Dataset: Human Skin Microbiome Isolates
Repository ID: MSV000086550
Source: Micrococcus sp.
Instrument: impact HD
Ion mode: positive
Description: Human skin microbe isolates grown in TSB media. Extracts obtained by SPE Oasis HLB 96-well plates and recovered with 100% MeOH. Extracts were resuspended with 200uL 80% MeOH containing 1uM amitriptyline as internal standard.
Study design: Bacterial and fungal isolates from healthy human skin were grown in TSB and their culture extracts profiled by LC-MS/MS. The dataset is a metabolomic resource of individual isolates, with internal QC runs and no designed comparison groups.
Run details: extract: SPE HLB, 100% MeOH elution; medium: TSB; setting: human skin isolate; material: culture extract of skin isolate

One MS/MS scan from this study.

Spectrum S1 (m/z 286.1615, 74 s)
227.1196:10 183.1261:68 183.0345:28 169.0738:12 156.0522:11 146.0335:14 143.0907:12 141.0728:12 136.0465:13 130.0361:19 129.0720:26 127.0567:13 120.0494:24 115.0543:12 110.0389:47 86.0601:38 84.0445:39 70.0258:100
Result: Low-mass fragments fit 115.0543 C9H7+, 86.0601 C4H8NO+, 84.0445 C4H6NO+. Formula: undetermined. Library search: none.
